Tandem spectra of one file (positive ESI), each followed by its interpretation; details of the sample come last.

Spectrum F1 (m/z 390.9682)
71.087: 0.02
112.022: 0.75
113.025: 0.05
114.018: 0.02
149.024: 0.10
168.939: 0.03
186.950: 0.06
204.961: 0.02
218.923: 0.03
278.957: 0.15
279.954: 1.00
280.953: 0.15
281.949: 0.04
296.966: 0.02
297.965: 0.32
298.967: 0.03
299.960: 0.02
Likely inorganic or metal-containing ion. Retention time: 2.1 min.

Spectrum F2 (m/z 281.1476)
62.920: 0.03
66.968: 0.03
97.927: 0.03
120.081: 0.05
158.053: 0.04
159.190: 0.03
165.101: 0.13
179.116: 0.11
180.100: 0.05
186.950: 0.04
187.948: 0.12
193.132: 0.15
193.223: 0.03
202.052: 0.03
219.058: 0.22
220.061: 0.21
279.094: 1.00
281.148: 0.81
Likely formula C12H22N2O4 ([M+Na]+, ion C12H22N2NaO4+). Retention time: 1.5 min.

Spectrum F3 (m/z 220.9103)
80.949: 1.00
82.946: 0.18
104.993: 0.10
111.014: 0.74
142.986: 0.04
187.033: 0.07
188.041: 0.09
Reads as salt cluster ion (C2H3O2Cl2Na4+). Retention time: 1.2 min.

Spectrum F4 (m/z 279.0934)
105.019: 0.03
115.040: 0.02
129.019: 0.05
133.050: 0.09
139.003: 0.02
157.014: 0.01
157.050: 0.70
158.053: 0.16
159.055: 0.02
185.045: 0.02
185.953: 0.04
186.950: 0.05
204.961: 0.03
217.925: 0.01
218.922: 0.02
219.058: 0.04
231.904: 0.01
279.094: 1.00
Tentative composition C18H16OP+. Retention time: 2.1 min.

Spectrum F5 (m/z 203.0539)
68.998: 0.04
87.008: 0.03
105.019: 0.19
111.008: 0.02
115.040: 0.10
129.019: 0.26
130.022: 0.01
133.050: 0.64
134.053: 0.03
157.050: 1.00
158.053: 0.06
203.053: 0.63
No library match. Formula: undetermined. Low-mass fragments fit 133.050 C5H9O4+, 129.019 C5H5O4+, 115.040 C5H7O3+, 105.019 C3H5O4+. Retention time: 1.3 min.

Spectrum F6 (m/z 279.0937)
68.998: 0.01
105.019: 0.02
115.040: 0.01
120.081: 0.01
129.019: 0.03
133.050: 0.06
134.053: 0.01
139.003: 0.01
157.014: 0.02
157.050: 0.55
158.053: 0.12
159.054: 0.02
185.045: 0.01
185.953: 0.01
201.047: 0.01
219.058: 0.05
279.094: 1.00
Tentative composition C18H16OP+. Retention time: 1.5 min.

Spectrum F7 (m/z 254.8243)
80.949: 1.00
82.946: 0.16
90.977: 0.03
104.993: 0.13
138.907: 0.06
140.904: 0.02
Likely inorganic or metal-containing ion. Retention time: 1.2 min.

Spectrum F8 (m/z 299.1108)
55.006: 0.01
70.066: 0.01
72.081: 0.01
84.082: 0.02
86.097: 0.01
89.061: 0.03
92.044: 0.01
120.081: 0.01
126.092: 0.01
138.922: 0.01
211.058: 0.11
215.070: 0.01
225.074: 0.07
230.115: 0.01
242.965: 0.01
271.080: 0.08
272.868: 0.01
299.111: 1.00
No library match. Formula: undetermined. Mass differences fit C2H4 to 271.080. Low-mass fragments fit 126.092 C7H12NO+, 120.081 C8H10N+, 86.097 C5H12N+, 72.081 C4H10N+. Retention time: 1.5 min.

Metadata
Organism or sample type: Homo sapiens
Mass spectrometer: Q Exactive
Material: cultured cells
Treatment: untreated
Time: 0.16 h
Data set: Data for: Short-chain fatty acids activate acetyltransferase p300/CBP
